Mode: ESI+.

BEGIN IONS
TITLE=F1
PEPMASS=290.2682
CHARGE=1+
290.2682 100 C16H36NO3+ (precursor)
242.2483 40 C15H32NO+ (CH4O2 lost)
122.0815 6 C4H12NO3+
243.2513 3
202.8321 3
79.9906 3
86.0603 3 C4H8NO+
END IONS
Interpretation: C16H36NO3+; most likely C16H35NO3 as [M+H]+. No structure assigned. (p = 0.78). Retention 12.3 min.
Chance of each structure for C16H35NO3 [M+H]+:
  46% N,N-bis(2-hydroxyethyl)dodecan-1-amine oxide, CCCCCCCCCCCC[N+]([O-])(CCO)CCO
  54% other

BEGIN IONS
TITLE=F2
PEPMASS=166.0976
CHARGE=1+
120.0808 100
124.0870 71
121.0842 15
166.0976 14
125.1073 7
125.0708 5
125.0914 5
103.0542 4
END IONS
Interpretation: C8H12N3O+; most likely C8H11N3O as [M+H]+. No structure assigned. Retention 13.5 min.

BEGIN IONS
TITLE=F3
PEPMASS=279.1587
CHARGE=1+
149.0234 100 C8H5O3+
150.0265 12
219.0566 11
262.0211 7
END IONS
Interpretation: C16H23O4+; most likely C16H22O4 as [M+H]+. No structure assigned. (p = 0.87). Retention 12.2 min.
Chance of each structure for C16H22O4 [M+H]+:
  30% Dibutyl phthalate, CCCCOC(=O)c1ccccc1C(=O)OCCCC
  6% Diisobutyl phthalate, CC(C)COC(=O)c1ccccc1C(=O)OCC(C)C
  4% di-sec-butyl phthalate, CCC(C)OC(=O)c1ccccc1C(=O)OC(C)CC
  60% other

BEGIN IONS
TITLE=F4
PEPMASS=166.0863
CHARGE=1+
120.0808 100 C8H10N+ (CH2O2 lost)
125.0709 25
121.0841 16
84.9598 14
83.0604 8
84.0445 6 C4H6NO+ (C5H6O lost)
103.0541 4 C8H7+ (CH5NO2 lost)
102.9703 3
131.0492 3
166.0862 3 C9H12NO2+ (precursor)
END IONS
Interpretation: [M+H]+ of C9H11NO2; a weak lead is Phenylalanine, NC(Cc1ccccc1)C(=O)O or something close to it. (p = 0.68). Retention 12.0 min.
Chance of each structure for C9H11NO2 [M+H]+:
  45% Phenylalanine, NC(Cc1ccccc1)C(=O)O
  55% other

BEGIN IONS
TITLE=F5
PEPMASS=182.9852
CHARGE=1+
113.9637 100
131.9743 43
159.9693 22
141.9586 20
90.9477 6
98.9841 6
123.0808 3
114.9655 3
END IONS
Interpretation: Reads as inorganic or metal-containing ion. (p = 0.80). Retention 12.2 min.

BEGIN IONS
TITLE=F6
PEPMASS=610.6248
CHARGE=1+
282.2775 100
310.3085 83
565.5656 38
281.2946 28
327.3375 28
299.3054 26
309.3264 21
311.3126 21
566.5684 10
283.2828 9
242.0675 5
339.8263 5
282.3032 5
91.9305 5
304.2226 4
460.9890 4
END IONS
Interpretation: Tentative composition C38H80N3O2+. This ion alone may not settle the call. Retention 12.6 min.

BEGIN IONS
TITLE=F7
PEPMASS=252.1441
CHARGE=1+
104.1069 100 C5H14NO+
252.1440 79 C10H22NO6+ (precursor)
136.0617 44
132.1024 13 C6H14NO2+
229.9271 7
113.0473 7
136.9710 6
END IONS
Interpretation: C10H22NO6+; most likely C10H22NO6 as [M]+. No structure assigned. (p = 0.76). Retention 12.1 min.
Chance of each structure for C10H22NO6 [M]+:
  20% C[N+](C)(C)CCOC(=O)C(O)C(O)C(O)CO (in silico)
  80% other

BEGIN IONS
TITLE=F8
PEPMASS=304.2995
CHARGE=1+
304.2997 100 C21H38N+ (precursor)
91.0544 45 C7H7+
212.2367 37 C14H30N+ (C7H8 lost)
213.2410 5
268.7799 5
249.8113 4
90.9766 4
92.0574 4
END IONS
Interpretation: [M]+ of C21H38N; a weak lead is Benzododecinium, CCCCCCCCCCCC[N+](C)(C)Cc1ccccc1 or something close to it. Likely class: Benzene and substituted derivatives. (p = 0.51). Retention 12.4 min.
Chance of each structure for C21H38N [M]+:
  51% Benzododecinium, CCCCCCCCCCCC[N+](C)(C)Cc1ccccc1
  49% other

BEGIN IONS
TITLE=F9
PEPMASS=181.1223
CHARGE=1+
181.1222 100 C11H17O2+ (precursor)
135.1168 21 C10H15+ (CH2O2 lost)
163.1116 16 C11H15O+ (H2O lost)
107.0855 12 C8H11+ (C3H6O2 lost)
111.9683 10
121.1013 5 C9H13+ (C2H4O2 lost)
95.0850 5 C7H11+ (C4H6O2 lost)
129.9790 5
145.1015 4 C11H13+ (2 H2O lost)
123.0803 4 C8H11O+ (C3H6O lost)
139.0753 3 C8H11O2+ (C3H6 lost)
136.1202 3
122.0680 3
140.9906 2
93.0699 2 C7H9+ (C4H8O2 lost)
164.1155 1
121.0646 1 C8H9O+ (C3H8O lost)
137.1321 1 C10H17+ (CO2 lost)
157.9738 1
139.1229 1
81.0700 1 C6H9+
108.0888 1
109.1012 1 C8H13+ (C3H4O2 lost)
139.9630 1
79.0544 1
91.0541 1
97.0651 1
END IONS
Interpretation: Likely Dihydroactinidiolide, CC1(C)CCCC2(C)OC(=O)C=C12 (C11H16O2, [M+H]+). (p = 0.81). Retention 12.2 min.
Chance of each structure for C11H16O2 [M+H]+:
  81% Dihydroactinidiolide, CC1(C)CCCC2(C)OC(=O)C=C12
  19% other

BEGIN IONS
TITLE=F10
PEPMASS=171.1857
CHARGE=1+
100.1120 100 C6H14N+ (C4H9N lost)
142.1465 21
89.0709 17
101.1155 11
113.1072 9 C6H13N2+ (C4H10 lost)
171.1854 6 C10H23N2+ (precursor)
END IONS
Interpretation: C10H23N2+; most likely C10H22N2 as [M+H]+. No structure assigned. (p = 0.87). Retention 12.4 min.

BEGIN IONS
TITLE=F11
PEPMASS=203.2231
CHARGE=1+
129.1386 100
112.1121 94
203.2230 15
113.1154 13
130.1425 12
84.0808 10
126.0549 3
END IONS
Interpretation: Likely Spermine, NCCCNCCCCNCCCN (C10H26N4, [M+H]+). Retention 12.0 min.

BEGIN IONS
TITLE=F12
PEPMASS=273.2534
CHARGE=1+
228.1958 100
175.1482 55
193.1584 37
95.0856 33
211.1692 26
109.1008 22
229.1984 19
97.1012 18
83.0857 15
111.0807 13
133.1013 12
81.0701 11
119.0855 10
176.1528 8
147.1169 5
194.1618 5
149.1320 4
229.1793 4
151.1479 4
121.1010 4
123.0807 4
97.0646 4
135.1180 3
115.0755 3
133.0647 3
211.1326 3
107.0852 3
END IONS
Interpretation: Neutral losses: C2H7N to 228.1958. Fragments with one fitting formula: 109.1008 C8H13+, 97.1012 C7H13+, 95.0856 C7H11+, 83.0857 C6H11+. Formula candidates: C15H33N2O2+ (score 0.11, explains 60%). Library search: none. Retention 12.2 min.

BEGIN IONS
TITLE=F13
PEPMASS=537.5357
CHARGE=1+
282.2781 100
264.2683 87 C18H34N+
281.2947 27 C18H37N2+
283.2818 20
299.3050 18 C18H39N2O+
537.5341 6 C34H69N2O2+ (precursor)
252.2688 6 C17H34N+
520.5106 6
300.3089 5
END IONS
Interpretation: Tentative composition C34H69N2O2+. (p = 0.63). Retention 12.5 min.
Chance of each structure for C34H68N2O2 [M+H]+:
  17% N-[2-(hexadecanoylamino)ethyl]hexadecanamide, CCCCCCCCCCCCCCCC(=O)NCCNC(=O)CCCCCCCCCCCCCCC
  4% N-(2-aminoethyl)-N-hexadecanoylhexadecanamide, CCCCCCCCCCCCCCCC(=O)N(CCN)C(=O)CCCCCCCCCCCCCCC
  79% other

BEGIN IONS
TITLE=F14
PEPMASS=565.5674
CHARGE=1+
310.3092 100
282.2784 96 C18H36NO+
281.2949 33 C18H37N2+
309.3256 32 C20H41N2+
311.3135 21
327.3362 18 C20H43N2O+
283.2824 18
299.3051 14 C18H39N2O+
264.2688 10 C18H34N+
565.5684 5 C36H73N2O2+ (precursor)
328.3388 4
END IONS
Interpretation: Composition C36H73N2O2+; not identified further. Likely class: Fatty Acyls. (p = 1.00). Retention 12.5 min.

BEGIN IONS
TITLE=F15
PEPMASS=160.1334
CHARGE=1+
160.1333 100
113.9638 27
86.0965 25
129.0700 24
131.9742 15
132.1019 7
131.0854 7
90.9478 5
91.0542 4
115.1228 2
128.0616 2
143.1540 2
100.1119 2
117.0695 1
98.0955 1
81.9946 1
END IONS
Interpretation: Composition C8H18NO2+; not identified further. Possibly formed in the source. Retention 12.3 min.

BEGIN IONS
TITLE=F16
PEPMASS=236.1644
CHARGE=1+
236.1647 100 C14H22NO2+ (precursor)
86.0965 46 C5H12N+
100.1122 34 C6H14N+
135.0440 20 C8H7O2+
101.1202 4
136.0479 2
127.1321 2
76.8879 2
END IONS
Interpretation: [M]+ of C14H22NO2; best candidate, uncertain: (4-carboxyphenyl)methyl-triethylazanium, CC[N+](CC)(CC)Cc1ccc(C(=O)O)cc1. (p = 0.51). Retention 12.3 min.
Chance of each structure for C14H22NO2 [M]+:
  51% (4-carboxyphenyl)methyl-triethylazanium, CC[N+](CC)(CC)Cc1ccc(C(=O)O)cc1
  49% other

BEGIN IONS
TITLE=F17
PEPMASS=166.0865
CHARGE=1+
120.0808 100 C8H10N+ (CH2O2 lost)
124.0869 27
121.0842 15
125.1077 5
103.0541 5 C8H7+ (CH5NO2 lost)
125.0708 4
125.0902 3
END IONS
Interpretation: [M+H]+ of C9H11NO2; a weak lead is Phenylalanine, NC(Cc1ccccc1)C(=O)O or something close to it. (p = 0.67). Retention 13.1 min.
Chance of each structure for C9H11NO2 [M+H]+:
  46% Phenylalanine, NC(Cc1ccccc1)C(=O)O
  54% other

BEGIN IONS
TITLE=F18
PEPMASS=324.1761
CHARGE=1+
163.1076 100 C6H15N2O3+
205.1189 10 C8H17N2O4+
187.1082 10 C8H15N2O3+
164.1117 7
145.0975 7 C6H13N2O2+
234.8294 7
102.0546 5 C4H8NO2+
END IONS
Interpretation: Tentative composition C12H26N3O7+. Likely class: Organooxygen compounds. (p = 0.60). Retention 12.1 min.
Chance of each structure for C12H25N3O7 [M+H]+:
  21% Paromamine, NC1CC(N)C(OC2OC(CO)C(O)C(O)C2N)C(O)C1O
  19% 4-O-(6-Amino-6-deoxy-glucopyranosyl)-2-deoxy-streptamine, NCC1OC(OC2C(N)CC(N)C(O)C2O)C(O)C(O)C1O
  8% Tobramycin, fragment AB or degraded, NC1CC(N)C(OC2OC(CO)C(O)C(N)C2O)C(O)C1O
  52% other

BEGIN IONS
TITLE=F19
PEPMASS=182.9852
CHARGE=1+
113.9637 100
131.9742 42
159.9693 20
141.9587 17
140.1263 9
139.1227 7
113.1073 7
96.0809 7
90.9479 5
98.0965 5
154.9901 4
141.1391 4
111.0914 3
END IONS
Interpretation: Reads as inorganic or metal-containing ion. (p = 0.80). Retention 12.9 min.

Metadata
Species: Homo sapiens
MS platform: Q Exactive
Study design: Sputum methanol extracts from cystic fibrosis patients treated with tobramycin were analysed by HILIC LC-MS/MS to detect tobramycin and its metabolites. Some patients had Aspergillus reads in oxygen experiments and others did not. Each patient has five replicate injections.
Sample metadata: extract: methanol, then water/methanol 4:1; clinical group: cystic fibrosis; material: sputum; method: HILIC positive DDA Q Exactive; treatment: tobramycin
Title: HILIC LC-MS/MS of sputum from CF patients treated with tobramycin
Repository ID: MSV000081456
